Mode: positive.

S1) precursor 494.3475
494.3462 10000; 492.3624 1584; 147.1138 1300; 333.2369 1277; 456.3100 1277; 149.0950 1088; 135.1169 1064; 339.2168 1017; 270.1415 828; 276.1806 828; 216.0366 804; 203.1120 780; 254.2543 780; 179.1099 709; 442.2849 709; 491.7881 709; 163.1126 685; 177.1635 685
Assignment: Ion formula probably C28H48NO6+. A better scan would help confirm this. RT 6.0 min.

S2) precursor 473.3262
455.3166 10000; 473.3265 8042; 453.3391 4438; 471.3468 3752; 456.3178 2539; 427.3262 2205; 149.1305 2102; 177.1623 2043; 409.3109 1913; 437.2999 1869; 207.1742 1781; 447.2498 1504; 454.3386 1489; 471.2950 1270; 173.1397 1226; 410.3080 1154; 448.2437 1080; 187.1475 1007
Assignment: Composition C29H45O5+; not identified further. RT 6.0 min.

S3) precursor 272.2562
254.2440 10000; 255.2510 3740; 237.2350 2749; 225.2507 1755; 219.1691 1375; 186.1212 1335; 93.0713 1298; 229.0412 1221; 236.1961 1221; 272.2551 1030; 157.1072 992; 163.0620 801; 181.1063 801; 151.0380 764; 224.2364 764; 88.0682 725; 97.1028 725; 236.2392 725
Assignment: Composition C16H34NO2+; not identified further. A better scan would help confirm this. Some main peaks are unassigned, so the spectrum may be mixed. RT 6.0 min.

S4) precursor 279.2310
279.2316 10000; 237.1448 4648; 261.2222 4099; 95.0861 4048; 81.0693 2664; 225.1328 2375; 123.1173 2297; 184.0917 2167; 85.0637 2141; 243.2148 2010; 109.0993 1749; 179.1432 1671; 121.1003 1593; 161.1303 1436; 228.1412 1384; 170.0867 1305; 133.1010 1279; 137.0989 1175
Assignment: Composition C18H31O2+; not identified further. RT 6.1 min.

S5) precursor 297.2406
279.2301 10000 "C18H31O2+ loss of H2O"; 297.2419 4785 "precursor"; 280.2327 2006; 123.1156 1925 "C9H15+"; 149.1313 1711 "C11H17+"; 81.0724 1685; 261.2242 1658; 175.1531 1577; 95.0858 1417 "C7H11+"; 97.1009 1390 "C7H13+"; 133.0659 1337; 135.1102 1283; 197.1532 1042 "C12H21O2+"; 131.0836 1016; 225.1331 909; 83.0826 883; 138.1387 883; 279.1902 883
Assignment: Ion formula probably C18H33O3+. May be an in-source fragment. RT 6.1 min.

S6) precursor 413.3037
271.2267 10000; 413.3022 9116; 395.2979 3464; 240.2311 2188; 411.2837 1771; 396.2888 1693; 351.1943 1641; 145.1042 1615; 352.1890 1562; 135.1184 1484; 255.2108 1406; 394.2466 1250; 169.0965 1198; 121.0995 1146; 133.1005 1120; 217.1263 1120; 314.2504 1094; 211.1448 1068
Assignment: Composition C27H41O3+; not identified further. RT 6.0 min.

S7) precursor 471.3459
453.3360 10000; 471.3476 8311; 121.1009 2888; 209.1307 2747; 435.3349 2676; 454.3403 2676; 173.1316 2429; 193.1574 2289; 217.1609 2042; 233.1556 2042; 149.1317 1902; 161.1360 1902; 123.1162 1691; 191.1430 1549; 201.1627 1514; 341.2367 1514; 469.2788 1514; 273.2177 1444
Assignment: Composition C30H47O4+; not identified further. RT 5.9 min.

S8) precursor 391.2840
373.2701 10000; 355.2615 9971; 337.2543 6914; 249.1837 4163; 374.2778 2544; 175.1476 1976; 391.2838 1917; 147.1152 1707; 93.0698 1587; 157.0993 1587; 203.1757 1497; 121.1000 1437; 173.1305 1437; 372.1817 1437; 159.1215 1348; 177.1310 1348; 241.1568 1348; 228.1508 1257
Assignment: Composition C24H39O4+; not identified further. RT 6.1 min.

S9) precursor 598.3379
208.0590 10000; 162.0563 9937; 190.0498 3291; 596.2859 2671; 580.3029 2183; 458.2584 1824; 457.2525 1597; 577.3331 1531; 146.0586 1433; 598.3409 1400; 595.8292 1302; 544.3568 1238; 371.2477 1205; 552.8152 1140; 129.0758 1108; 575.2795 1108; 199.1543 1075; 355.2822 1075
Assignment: Formula: undetermined. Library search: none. RT 6.0 min.

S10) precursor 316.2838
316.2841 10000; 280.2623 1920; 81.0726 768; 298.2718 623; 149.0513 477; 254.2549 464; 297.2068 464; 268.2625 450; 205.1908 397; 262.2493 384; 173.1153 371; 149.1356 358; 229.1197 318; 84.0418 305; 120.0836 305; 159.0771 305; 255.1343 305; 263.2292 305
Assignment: Composition C18H38NO3+; not identified further. RT 6.2 min.

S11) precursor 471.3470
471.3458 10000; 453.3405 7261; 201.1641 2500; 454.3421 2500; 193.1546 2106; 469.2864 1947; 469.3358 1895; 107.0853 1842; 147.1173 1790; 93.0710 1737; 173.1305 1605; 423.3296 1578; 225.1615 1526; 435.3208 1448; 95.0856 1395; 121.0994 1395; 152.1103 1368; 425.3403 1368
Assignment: Composition C30H47O4+; not identified further. RT 5.9 min.

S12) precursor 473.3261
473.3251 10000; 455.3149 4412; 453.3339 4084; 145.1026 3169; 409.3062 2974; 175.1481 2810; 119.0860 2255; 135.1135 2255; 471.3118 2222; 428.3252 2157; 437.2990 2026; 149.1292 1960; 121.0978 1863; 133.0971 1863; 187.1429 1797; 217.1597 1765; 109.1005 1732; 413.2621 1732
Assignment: Composition C29H45O5+; not identified further. Some main peaks are unassigned, so the spectrum may be mixed. RT 6.0 min.

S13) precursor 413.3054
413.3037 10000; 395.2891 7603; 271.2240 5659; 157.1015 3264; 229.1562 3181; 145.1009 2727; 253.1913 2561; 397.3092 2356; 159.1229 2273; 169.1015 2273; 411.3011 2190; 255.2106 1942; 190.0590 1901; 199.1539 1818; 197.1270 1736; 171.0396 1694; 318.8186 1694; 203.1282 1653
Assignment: Ion C27H41O3+, likely [M+H]+ of C27H40O3; structure open. RT 6.0 min.

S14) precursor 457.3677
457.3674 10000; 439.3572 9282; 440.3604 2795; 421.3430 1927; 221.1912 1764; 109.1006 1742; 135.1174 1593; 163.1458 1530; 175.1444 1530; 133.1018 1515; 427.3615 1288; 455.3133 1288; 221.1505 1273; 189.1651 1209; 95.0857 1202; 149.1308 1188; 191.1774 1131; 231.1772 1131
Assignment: Composition C30H49O3+; not identified further. A better scan would help confirm this. RT 6.0 min.

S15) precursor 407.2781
371.2564 10000 "C24H35O3+ loss of 2 H2O"; 353.2500 8027; 389.2663 7739 "C24H37O4+ loss of H2O"; 335.2378 2573 "C24H31O+ loss of H8O4"; 163.1106 2356 "C11H15O+"; 372.2597 2091; 181.1176 1851; 354.2534 1779; 391.2764 1466; 325.2523 1346 "C23H33O+ loss of CH6O4"; 185.1266 1322; 211.1442 1322; 405.2514 1178; 225.1634 1154; 390.2743 1154 "C24H38O4+•"; 159.1169 1130 "C12H15+"; 215.1381 1130; 223.1478 1034 "C17H19+"
Assignment: Ion C24H39O5+, likely [M+H]+ of C24H38O5; structure open. RT 5.9 min.

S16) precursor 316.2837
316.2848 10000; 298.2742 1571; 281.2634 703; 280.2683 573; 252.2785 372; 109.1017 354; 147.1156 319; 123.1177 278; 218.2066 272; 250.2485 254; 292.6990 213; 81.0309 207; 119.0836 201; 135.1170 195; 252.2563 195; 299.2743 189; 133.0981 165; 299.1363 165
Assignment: Composition C18H38NO3+; not identified further. RT 6.2 min.

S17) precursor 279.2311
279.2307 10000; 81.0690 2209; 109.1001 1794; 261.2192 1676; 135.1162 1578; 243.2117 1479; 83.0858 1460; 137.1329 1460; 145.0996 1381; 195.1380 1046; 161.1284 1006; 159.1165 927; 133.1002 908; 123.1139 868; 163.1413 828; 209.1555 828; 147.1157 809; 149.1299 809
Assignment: Composition C18H31O2+; not identified further. RT 6.1 min.

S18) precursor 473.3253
455.3164 10000 "C29H43O4+ loss of H2O"; 177.1639 9473 "C13H21+"; 453.3364 5669; 473.3250 4421 "precursor"; 471.3466 3931; 456.3166 3298; 119.0849 1719 "C9H11+"; 161.1316 1719 "C12H17+"; 173.1334 1544; 261.1469 1526 "C16H21O3+"; 265.1414 1509 "C15H21O4+"; 191.1779 1421 "C14H23+"; 147.1165 1404 "C11H15+"; 189.1622 1404; 149.0948 1385 "C10H13O+"; 395.2926 1368 "C27H39O2+ loss of C2H6O3"; 435.3277 1333; 441.3343 1333
Assignment: Ion formula probably C29H45O5+. RT 6.0 min.

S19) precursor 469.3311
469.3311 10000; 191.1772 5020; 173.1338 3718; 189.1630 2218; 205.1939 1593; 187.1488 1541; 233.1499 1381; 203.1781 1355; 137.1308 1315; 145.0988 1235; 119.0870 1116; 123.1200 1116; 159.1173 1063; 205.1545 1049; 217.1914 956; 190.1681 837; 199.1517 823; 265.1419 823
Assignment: Ion formula probably C30H45O4+. RT 6.2 min.

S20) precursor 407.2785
371.2584 10000 "C24H35O3+ loss of 2 H2O"; 353.2464 8716 "C24H33O2+ loss of 3 H2O"; 389.2692 6660 "C24H37O4+ loss of H2O"; 335.2368 3401 "C24H31O+ loss of H8O4"; 372.2625 3152; 390.2766 2205 "C24H38O4+•"; 354.2555 1731 "C24H34O2+•"; 317.2284 1333; 187.1454 1133; 241.1696 947; 373.2707 872; 185.1312 784 "C14H17+"; 173.1272 710; 343.2659 660; 389.3178 660; 215.1371 623; 329.2474 623 "C22H33O2+ loss of C2H6O3"; 388.9525 623
Assignment: Ion C24H39O5+, likely [M+H]+ of C24H38O5; structure open. RT 5.9 min.

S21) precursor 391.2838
355.2623 10000 "C24H35O2+ loss of 2 H2O"; 373.2715 7178 "C24H37O3+ loss of H2O"; 356.2711 3455 "C24H36O2+•"; 337.2508 2015 "C24H33O+ loss of 3 H2O"; 319.2394 1670; 175.1480 1632 "C13H19+"; 374.2732 1593; 173.1326 1516 "C13H17+"; 213.1632 1285 "C16H21+"; 338.2577 1190; 159.1198 1094; 109.0977 1056; 227.1385 998; 145.0991 979; 389.2118 979; 135.1170 921 "C10H15+"; 249.1799 883; 198.1364 864
Assignment: Tentatively 3a,7k-chenodeoxy-cholic-acid, CC(CCC(=O)O)C1CCC2C3C(=O)CC4CC(O)CCC4(C)C3CCC12C or a related isomer (C24H38O4, [M+H]+). RT 6.1 min.
Chance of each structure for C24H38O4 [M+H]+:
- 3a,7k-chenodeoxy-cholic-acid, CC(CCC(=O)O)C1CCC2C3C(=O)CC4CC(O)CCC4(C)C3CCC12C, p=25%
- CC(CCC(=O)O)C1CCC2C3CC(=O)C4CC(O)CCC4(C)C3CCC12C, p=12%
- 3beta-Hydroxy-11-oxo-5beta-cholan-24-oic Acid, CC(CCC(=O)O)C1CCC2C3CCC4CC(O)CCC4(C)C3C(=O)CC12C, p=6%
- 7alpha-hydroxy-3-oxo-5beta-cholan-24-oate, CC(CCC(=O)O)C1CCC2C3C(O)CC4CC(=O)CCC4(C)C3CCC12C, p=3%
- something else, p=54%

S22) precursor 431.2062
133.0643 10000 "C9H9O+"; 297.1316 4312 "C15H21O6+"; 413.3046 1041; 134.0671 637; 414.3069 627; 255.2123 608; 147.0642 521 "C6H11O4+"; 111.0443 501 "C6H7O2+"; 279.1287 492; 171.1158 472 "C13H15+"; 261.1287 453; 298.1294 424; 355.2544 376; 129.0562 367; 411.3356 367; 304.8321 357; 79.0203 347; 225.2359 328
Assignment: Ion formula probably C24H31O7+. RT 6.0 min.

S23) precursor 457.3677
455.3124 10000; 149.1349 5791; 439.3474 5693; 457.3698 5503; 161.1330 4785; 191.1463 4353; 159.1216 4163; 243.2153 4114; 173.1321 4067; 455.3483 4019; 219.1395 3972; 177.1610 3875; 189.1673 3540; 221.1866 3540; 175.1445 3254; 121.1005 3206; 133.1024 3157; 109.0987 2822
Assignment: By mass alone: 173.1321 C13H17+, 161.1330 C12H17+, 121.1005 C9H13+. Formula: undetermined. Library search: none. RT 6.0 min.

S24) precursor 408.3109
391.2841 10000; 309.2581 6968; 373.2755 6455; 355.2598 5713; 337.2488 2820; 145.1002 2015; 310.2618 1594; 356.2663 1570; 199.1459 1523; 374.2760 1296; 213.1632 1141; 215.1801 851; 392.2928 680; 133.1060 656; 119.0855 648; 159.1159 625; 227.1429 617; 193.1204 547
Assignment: Ion formula probably C24H42NO4+. Another ion of the same compound would help confirm this. RT 6.2 min.

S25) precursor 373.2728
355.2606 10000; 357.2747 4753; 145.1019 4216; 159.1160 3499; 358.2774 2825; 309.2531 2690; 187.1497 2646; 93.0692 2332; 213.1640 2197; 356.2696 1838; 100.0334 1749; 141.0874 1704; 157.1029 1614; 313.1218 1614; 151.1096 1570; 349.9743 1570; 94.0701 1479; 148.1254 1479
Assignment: Composition C24H37O3+; not identified further. Some main peaks are unassigned, so the spectrum may be mixed. RT 6.3 min.

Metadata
Sample origin: Mus musculus
Mass spectrometer: maXis
Sample: health: autism spectrum disorder model
Title: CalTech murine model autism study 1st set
